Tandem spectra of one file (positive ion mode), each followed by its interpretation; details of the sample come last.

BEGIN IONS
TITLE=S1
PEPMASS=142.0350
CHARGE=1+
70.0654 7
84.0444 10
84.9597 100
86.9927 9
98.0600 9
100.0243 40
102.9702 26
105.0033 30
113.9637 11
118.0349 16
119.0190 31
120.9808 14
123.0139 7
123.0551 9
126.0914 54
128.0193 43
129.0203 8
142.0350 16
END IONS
Mass differences fit C2H2O to 100.0243. No confident formula. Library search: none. Elutes at 23 s.

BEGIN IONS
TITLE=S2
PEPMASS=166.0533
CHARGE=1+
56.0499 23 C3H6N+
60.0448 4 C2H6NO+
70.0653 5 C4H8N+
74.0238 100 C2H4NO2+
75.0265 23
84.0808 8 C5H10N+
84.9597 77
86.0964 4 C5H12N+
95.0491 4
102.0549 18 C4H8NO2+ (piece *CCC(N)C(=O)O)
102.9702 13
119.0492 4
123.0441 12
129.1024 5
130.0864 5
149.0267 15 C5H9O3S+
150.0549 6
166.0532 9 C5H12NO3S+ precursor
END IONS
[M+H]+ of C5H11NO3S, probably Methionine sulfoxide, C[S+]([O-])CCC(N)C(=O)O. Likely class: Carboxylic acids and derivatives. Confidence 0.81. Elutes at 23 s.
Possible structures for C5H11NO3S [M+H]+ (probability): Methionine sulfoxide, C[S+]([O-])CCC(N)C(=O)O 0.81 | not listed 0.19

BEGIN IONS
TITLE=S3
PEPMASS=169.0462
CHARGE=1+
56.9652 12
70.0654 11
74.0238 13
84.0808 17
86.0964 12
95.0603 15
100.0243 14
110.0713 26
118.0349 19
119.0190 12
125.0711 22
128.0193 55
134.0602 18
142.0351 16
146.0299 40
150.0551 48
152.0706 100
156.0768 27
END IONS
Mass differences fit HCN to 142.0351. Small ions: 95.0603 C5H7N2+. No confident formula. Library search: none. Elutes at 24 s.

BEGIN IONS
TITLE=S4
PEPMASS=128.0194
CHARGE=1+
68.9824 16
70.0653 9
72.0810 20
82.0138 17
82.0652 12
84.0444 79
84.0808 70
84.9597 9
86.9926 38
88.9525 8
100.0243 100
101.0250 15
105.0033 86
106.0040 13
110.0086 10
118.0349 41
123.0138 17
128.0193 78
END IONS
Probably not a sample metabolite as such: magnesium adduct ion, MgC3H6NO3+. Confidence 0.86. Elutes at 24 s.

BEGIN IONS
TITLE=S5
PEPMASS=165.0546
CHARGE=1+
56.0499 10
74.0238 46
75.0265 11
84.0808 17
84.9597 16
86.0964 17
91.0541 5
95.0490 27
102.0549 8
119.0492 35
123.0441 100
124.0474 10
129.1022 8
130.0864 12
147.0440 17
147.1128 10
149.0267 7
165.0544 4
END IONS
Mass differences fit H2O to 147.0440, C2H2O to 123.0441, CH2O2 to 119.0492. Small ions: 102.0549 C4H8NO2+, 91.0541 C7H7+, 86.0964 C5H12N+, 56.0499 C3H6N+. No confident formula. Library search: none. Elutes at 25 s.

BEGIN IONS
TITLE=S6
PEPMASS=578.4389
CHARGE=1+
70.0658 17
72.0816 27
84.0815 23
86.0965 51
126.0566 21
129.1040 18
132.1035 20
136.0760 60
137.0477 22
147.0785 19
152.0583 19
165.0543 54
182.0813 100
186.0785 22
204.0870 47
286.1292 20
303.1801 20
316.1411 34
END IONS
Small ions: 136.0760 C8H10NO+, 86.0965 C5H12N+, 84.0815 C5H10N+, 72.0816 C4H10N+, 70.0658 C4H8N+. No confident formula. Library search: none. Elutes at 26 s.

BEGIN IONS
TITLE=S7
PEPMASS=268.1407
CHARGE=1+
70.0653 2
84.0808 2
86.0964 12 C5H12N+
110.0713 34 C5H8N3+
117.0547 2
120.0808 2
122.0713 2
132.1020 9 C6H14NO2+
136.0620 2
136.0759 3
137.0459 100 C5H5N4O+
138.0501 5
152.0567 57 C5H6N5O+
153.0408 19 C5H5N4O2+
153.0606 3
156.0766 9 C6H10N3O2+
223.1552 4
251.1502 4
END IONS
Likely formula C11H17N5O3 ([M+H]+, ion C11H18N5O3+). A better scan would help confirm this. Confidence 0.82. Elutes at 28 s.

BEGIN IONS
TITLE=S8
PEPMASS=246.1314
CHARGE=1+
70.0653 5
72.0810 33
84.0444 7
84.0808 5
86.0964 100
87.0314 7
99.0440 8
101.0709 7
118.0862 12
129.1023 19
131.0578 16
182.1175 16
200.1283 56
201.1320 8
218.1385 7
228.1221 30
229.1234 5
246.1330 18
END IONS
Mass differences fit H2O to 228.1221. Small ions: 118.0862 C5H12NO2+, 101.0709 C4H9N2O+, 86.0964 C5H12N+, 84.0808 C5H10N+, 72.0810 C4H10N+. No confident formula. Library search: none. Elutes at 29 s.

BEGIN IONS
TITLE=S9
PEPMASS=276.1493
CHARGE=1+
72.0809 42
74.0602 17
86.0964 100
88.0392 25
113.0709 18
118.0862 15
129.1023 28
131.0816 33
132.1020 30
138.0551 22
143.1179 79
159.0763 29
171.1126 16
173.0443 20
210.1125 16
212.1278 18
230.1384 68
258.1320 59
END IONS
Small ions: 131.0816 C5H11N2O2+, 118.0862 C5H12NO2+, 113.0709 C5H9N2O+, 88.0392 C3H6NO2+, 86.0964 C5H12N+, 74.0602 C3H8NO+, 72.0809 C4H10N+. No confident formula. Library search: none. Elutes at 29 s.

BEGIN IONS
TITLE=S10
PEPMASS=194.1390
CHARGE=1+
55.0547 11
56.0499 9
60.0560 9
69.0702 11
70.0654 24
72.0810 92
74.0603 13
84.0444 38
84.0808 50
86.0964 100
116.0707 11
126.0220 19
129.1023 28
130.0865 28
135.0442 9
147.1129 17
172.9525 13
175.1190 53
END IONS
Small ions: 147.1129 C6H15N2O2+, 86.0964 C5H12N+, 74.0603 C3H8NO+, 72.0810 C4H10N+. No confident formula. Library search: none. Elutes at 29 s.

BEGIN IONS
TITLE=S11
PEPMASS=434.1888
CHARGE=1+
70.0654 9 C4H8N+
72.0810 26 C4H10N+
86.0964 8 C5H12N+
112.0393 5 C5H6NO2+
112.1121 4 C7H14N+
127.0867 14 C6H11N2O+
137.0459 7
169.0971 40 C8H13N2O2+
183.1129 5 C9H15N2O2+
201.0694 23
235.0567 4
240.1700 4 C12H22N3O2+
257.1968 5 C12H25N4O2+
306.1294 6 C12H24N3O2S2+
323.1564 11 C12H27N4O2S2+
392.1790 4 C15H30N5O3S2+
416.1778 6 C17H30N5O3S2+
434.1889 100 C17H32N5O4S2+ precursor
END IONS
Likely formula C17H31N5O4S2 ([M+H]+, ion C17H32N5O4S2+). Likely class: Carboxylic acids and derivatives. Confidence 0.86. Elutes at 31 s.

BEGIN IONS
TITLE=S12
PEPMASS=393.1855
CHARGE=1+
70.0654 21 C4H8N+
72.0810 22 C4H10N+
81.0336 11 C5H5O+
84.0444 10 C4H6NO+
84.0808 11 C5H10N+
86.0965 48 C5H12N+
96.0444 13 C5H6NO+
120.0808 26 C8H10N+
136.0759 17 C8H10NO+
149.0234 15 C8H5O3+
160.0756 15 C10H10NO+
164.1070 66 C10H14NO+
200.1311 28 C13H16N2+•
226.0747 11
311.1590 25 C15H23N2O5+
339.1547 100 C16H23N2O6+
340.1579 22
357.1649 15 C16H25N2O7+
END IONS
Likely formula C16H28N2O9 ([M+H]+, ion C16H29N2O9+). Confidence 0.73. Elutes at 32 s.

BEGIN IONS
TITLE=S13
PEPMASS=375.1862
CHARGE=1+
72.0810 26 C4H10N+
84.0444 16 C4H6NO+
86.0964 100 C5H12N+
102.0549 11 C4H8NO2+
116.0706 13 C5H10NO2+
130.0500 12 C5H8NO3+
134.0449 20 C4H8NO4+
147.0764 16 C5H11N2O3+
183.1128 12 C9H15N2O2+
196.1446 11 C10H18N3O+
197.1288 13 C10H17N2O2+
200.1397 15 C9H18N3O2+
201.1236 15 C9H17N2O3+
215.1389 17 C10H19N2O3+
216.1229 22 C10H18NO4+
229.1179 11 C10H17N2O4+
293.1487 26
341.1706 26
END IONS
Best ion formula, uncertain: C15H27N4O7+. Confidence 0.52. Elutes at 33 s.

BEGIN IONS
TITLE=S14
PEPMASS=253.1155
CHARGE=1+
70.0653 12 C4H8N+
72.0810 9 C4H10N+
84.0808 16 C5H10N+
86.0964 19 C5H12N+
110.0713 17
120.0808 100 C8H10N+
121.0843 10
136.0758 39 C8H10NO+
137.0459 86
139.0503 20
161.0708 10 C9H9N2O+
165.0546 29 C9H9O3+
165.0999 9 C7H14N2NaO+
182.0813 55 C9H12NO3+
195.1131 11 C10H15N2O2+
207.0764 10
237.0866 11
253.1163 33 C10H18N2NaO4+ precursor
END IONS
Likely formula C10H18N2O4 ([M+Na]+, ion C10H18N2NaO4+). Likely class: Carboxylic acids and derivatives. Another ion of the same compound would help confirm this. Confidence 0.86. Elutes at 33 s.

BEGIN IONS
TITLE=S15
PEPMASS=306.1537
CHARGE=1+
60.0812 8 C3H10N+
70.0654 9 C4H8N+
72.0810 9 C4H10N+
86.0964 25 C5H12N+
87.0996 7
111.0441 59 C6H7O2+
155.0339 8 C7H7O4+
157.0132 7 C6H5O5+
157.0494 7 C7H9O4+
158.1371 7
173.1285 17
183.0290 22
185.0453 6
185.0809 40 C9H13O4+
229.0705 95 C10H13O6+
230.0738 11
247.0810 7 C10H15O7+
306.1537 100 C13H24NO7+ precursor
END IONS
Best ion formula, uncertain: C13H24NO7+. A better scan would help confirm this. Confidence 0.78. Elutes at 34 s.

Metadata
Sample origin: Mus musculus
MS platform: Q-Exactive
Preparation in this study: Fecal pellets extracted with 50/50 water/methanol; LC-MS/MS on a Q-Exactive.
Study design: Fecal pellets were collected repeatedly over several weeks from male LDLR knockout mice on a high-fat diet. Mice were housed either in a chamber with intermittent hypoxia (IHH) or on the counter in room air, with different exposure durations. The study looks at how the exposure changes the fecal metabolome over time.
Genotype: LDLR knockout
Medium: high-fat diet
Dose: 8 weeks
Latitude and longitude as deposited: 32.84 N, 117.26 W
Cage: 4
Material: feces
Setting: On counter
Treatment: room air control
Extract: 50/50 water/methanol
Time: collection 13
Title: Mouse Fecal Metabolites
Tags: Mouse, Fecal, Feces
Accession: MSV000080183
